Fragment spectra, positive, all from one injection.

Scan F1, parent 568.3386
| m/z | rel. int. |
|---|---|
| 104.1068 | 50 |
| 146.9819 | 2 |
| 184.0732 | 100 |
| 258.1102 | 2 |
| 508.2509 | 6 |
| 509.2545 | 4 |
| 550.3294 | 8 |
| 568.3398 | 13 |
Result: Tentatively the lipid LPC 22:6 (C30H50NO7P, [M+H]+). (p = 0.56). Elutes at 404 s.
Peak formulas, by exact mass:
568.3398 = precursor
550.3294 = C30H49NO6P+ (loss of H2O)
184.0732 = C5H15NO4P+
104.1068 = C5H14NO+

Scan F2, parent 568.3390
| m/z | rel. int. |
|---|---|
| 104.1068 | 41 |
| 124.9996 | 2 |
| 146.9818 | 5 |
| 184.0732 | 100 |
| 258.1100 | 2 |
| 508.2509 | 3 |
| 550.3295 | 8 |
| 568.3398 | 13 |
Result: Likely the lipid LPC 22:6 (C30H50NO7P, [M+H]+). (p = 0.83). Elutes at 395 s.
Peak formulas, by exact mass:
568.3398 = precursor
550.3295 = C30H49NO6P+ (loss of H2O)
184.0732 = C5H15NO4P+
104.1068 = C5H14NO+

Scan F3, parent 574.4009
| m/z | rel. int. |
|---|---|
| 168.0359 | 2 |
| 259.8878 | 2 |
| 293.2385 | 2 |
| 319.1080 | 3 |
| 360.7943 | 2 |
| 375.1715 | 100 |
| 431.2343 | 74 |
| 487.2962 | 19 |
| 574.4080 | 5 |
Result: Ranked ion formulas (unconfirmed): C34H57NO4P+, score 0.34. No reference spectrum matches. Elutes at 367 s.

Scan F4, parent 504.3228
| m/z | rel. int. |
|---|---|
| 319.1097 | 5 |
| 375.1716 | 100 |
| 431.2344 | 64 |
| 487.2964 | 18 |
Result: Ion formula probably C29H47NO4P+. (p = 0.59). Elutes at 361 s.
Peak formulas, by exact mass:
487.2964 = C29H44O4P+ (loss of NH3)
431.2344 = C25H36O4P+ (loss of C4H11N)
375.1716 = C21H28O4P+
319.1097 = C17H20O4P+
Ranked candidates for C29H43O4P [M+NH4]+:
CC(C)(C)c1cc2c(c(C(C)(C)C)c1)OP(=O)(O)Oc1c(cc(C(C)(C)C)cc1C(C)(C)C)C2, p=0.47
something else, p=0.53

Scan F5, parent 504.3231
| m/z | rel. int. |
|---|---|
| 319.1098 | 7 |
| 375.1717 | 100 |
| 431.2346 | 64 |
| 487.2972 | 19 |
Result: Ion formula probably C29H47NO4P+. (p = 0.59). Elutes at 349 s.
Peak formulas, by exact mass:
487.2972 = C29H44O4P+ (loss of NH3)
431.2346 = C25H36O4P+ (loss of C4H11N)
375.1717 = C21H28O4P+
319.1098 = C17H20O4P+
Ranked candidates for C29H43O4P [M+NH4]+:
CC(C)(C)c1cc2c(c(C(C)(C)C)c1)OP(=O)(O)Oc1c(cc(C(C)(C)C)cc1C(C)(C)C)C2, p=0.47
something else, p=0.53

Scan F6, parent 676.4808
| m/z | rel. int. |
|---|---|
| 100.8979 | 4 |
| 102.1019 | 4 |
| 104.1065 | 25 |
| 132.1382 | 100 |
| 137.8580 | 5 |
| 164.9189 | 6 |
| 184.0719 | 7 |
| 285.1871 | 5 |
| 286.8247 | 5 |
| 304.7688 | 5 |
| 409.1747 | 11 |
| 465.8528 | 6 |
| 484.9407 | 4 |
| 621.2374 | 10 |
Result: Small ions: 132.1382 C7H18NO+, 104.1065 C5H14NO+. Often a marker: 104.1065 (choline); isomers are possible. No confident formula. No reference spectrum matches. Elutes at 377 s.

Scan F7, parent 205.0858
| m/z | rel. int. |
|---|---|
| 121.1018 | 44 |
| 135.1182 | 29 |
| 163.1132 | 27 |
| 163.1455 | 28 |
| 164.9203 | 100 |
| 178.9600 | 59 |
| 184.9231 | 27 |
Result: Ion formula probably C12H13O3+. A better scan would help confirm this. Elutes at 345 s.

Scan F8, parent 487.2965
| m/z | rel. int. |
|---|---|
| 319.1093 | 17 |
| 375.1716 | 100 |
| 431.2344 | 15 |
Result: [M+H]+ of C29H43O4P; best candidate, uncertain: CC(C)(C)c1cc2c(c(C(C)(C)C)c1)OP(=O)(O)Oc1c(cc(C(C)(C)C)cc1C(C)(C)C)C2. Class: Organic phosphoric acids and derivatives. (p = 0.53). Elutes at 356 s.
Peak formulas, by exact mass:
431.2344 = C25H36O4P+ (loss of C4H8)
375.1716 = C21H28O4P+
319.1093 = C17H20O4P+
Ranked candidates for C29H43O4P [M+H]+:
CC(C)(C)c1cc2c(c(C(C)(C)C)c1)OP(=O)(O)Oc1c(cc(C(C)(C)C)cc1C(C)(C)C)C2, p=0.53
CC(C)(C)c1ccc2c(C(C)(C)C)c1Cc1c(C(C)(C)C)ccc(c1C(C)(C)C)OP(=O)(O)O2, p=0.04
COP1(=O)Oc2c(cc(C(C)(C)C)cc2C(C)(C)C)-c2cc(C(C)(C)C)cc(C(C)(C)C)c2O1, p=0.04
CC(C)(C)c1cc2c(c(C(C)(C)C)c1)Cc1c(cc(C(C)(C)C)cc1C(C)(C)C)OP(=O)(O)O2, p=0.04
something else, p=0.35

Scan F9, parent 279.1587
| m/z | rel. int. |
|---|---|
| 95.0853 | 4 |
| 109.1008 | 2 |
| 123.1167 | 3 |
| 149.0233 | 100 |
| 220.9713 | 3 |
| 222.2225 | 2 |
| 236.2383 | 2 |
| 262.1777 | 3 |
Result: [M+H]+ of C16H22O4; a weak lead is Dibutyl phthalate, CCCCOC(=O)c1ccccc1C(=O)OCCCC or something close to it. Class: Benzene and substituted derivatives. (p = 0.52). Elutes at 349 s.
Peak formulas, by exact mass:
149.0233 = C8H5O3+
Ranked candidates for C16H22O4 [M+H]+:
Dibutyl phthalate, CCCCOC(=O)c1ccccc1C(=O)OCCCC, p=0.52
Diisobutyl phthalate, CC(C)COC(=O)c1ccccc1C(=O)OCC(C)C, p=0.07
MEHP, CCCCC(CC)COC(=O)c1ccccc1C(=O)O, p=0.05
something else, p=0.36

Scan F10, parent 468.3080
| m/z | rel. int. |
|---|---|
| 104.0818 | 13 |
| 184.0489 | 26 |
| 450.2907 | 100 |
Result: Composition C22H47NO7P+; not identified further. A better scan would help confirm this. Elutes at 375 s.

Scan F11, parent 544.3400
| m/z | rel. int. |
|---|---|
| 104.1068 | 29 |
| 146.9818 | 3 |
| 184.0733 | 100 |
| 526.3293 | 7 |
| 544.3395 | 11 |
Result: Likely the lipid LPC 20:4 (C28H50NO7P, [M+H]+). (p = 0.74). Elutes at 403 s.
Peak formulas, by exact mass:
544.3395 = precursor
526.3293 = C28H49NO6P+ (loss of H2O)
184.0733 = C5H15NO4P+
104.1068 = C5H14NO+

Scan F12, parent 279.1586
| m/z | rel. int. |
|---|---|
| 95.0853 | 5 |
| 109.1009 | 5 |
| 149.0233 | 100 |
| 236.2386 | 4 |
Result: [M+H]+ of C16H22O4; a weak lead is Dibutyl phthalate, CCCCOC(=O)c1ccccc1C(=O)OCCCC or something close to it. (p = 0.52). Elutes at 390 s.
Peak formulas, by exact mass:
149.0233 = C8H5O3+
109.1009 = C8H13+
95.0853 = C7H11+
Ranked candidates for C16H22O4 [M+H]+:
Dibutyl phthalate, CCCCOC(=O)c1ccccc1C(=O)OCCCC, p=0.52
Diisobutyl phthalate, CC(C)COC(=O)c1ccccc1C(=O)OCC(C)C, p=0.07
MEHP, CCCCC(CC)COC(=O)c1ccccc1C(=O)O, p=0.05
something else, p=0.36

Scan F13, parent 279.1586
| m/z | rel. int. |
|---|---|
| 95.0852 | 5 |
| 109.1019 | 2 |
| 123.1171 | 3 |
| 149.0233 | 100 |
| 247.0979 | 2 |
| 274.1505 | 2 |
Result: [M+H]+ of C16H22O4; a weak lead is Dibutyl phthalate, CCCCOC(=O)c1ccccc1C(=O)OCCCC or something close to it. (p = 0.52). Elutes at 361 s.
Peak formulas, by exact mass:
149.0233 = C8H5O3+
95.0852 = C7H11+
Ranked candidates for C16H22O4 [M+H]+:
Dibutyl phthalate, CCCCOC(=O)c1ccccc1C(=O)OCCCC, p=0.52
Diisobutyl phthalate, CC(C)COC(=O)c1ccccc1C(=O)OCC(C)C, p=0.07
MEHP, CCCCC(CC)COC(=O)c1ccccc1C(=O)O, p=0.05
something else, p=0.36

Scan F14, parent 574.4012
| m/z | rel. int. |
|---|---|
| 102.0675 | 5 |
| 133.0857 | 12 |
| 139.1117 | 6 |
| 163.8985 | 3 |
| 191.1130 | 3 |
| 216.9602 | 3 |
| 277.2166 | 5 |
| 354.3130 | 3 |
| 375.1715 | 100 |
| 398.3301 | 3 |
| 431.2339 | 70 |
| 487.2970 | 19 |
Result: Ranked ion formulas (unconfirmed): C34H57NO4P+, score 0.84. If C34H57NO4P+: main product ions: 487.2970 C29H44O4P+, 431.2339 C25H36O4P+, 375.1715 C21H28O4P+, 139.1117 C9H15O+. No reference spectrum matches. Elutes at 344 s.

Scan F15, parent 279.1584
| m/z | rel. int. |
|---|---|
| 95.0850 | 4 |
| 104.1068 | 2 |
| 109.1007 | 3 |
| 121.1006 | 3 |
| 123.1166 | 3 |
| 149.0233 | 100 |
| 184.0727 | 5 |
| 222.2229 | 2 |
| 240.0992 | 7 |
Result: [M+H]+ of C16H22O4; a weak lead is Dibutyl phthalate, CCCCOC(=O)c1ccccc1C(=O)OCCCC or something close to it. (p = 0.51). Elutes at 401 s.
Peak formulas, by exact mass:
149.0233 = C8H5O3+
95.0850 = C7H11+
Ranked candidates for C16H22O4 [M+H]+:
Dibutyl phthalate, CCCCOC(=O)c1ccccc1C(=O)OCCCC, p=0.51
Diisobutyl phthalate, CC(C)COC(=O)c1ccccc1C(=O)OCC(C)C, p=0.07
MEHP, CCCCC(CC)COC(=O)c1ccccc1C(=O)O, p=0.05
something else, p=0.37

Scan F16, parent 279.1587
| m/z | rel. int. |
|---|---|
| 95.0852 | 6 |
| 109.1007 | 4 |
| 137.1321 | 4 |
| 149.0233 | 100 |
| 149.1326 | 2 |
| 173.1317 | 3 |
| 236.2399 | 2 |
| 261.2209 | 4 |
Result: [M+H]+ of C16H22O4; a weak lead is Dibutyl phthalate, CCCCOC(=O)c1ccccc1C(=O)OCCCC or something close to it. Class: Benzene and substituted derivatives. (p = 0.51). Elutes at 381 s.
Peak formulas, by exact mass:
149.0233 = C8H5O3+
137.1321 = C10H17+
109.1007 = C8H13+
95.0852 = C7H11+
Ranked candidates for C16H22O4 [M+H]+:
Dibutyl phthalate, CCCCOC(=O)c1ccccc1C(=O)OCCCC, p=0.51
Diisobutyl phthalate, CC(C)COC(=O)c1ccccc1C(=O)OCC(C)C, p=0.07
MEHP, CCCCC(CC)COC(=O)c1ccccc1C(=O)O, p=0.05
something else, p=0.37

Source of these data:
Organism or sample type: Homo sapiens
Acquired on: LTQ Velos ETD
Study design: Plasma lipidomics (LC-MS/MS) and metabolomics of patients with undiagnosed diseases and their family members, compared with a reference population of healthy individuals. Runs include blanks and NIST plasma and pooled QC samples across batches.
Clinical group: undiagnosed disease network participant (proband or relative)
Method: LC-MS/MS lipidomics, positive mode
Material: blood plasma
Data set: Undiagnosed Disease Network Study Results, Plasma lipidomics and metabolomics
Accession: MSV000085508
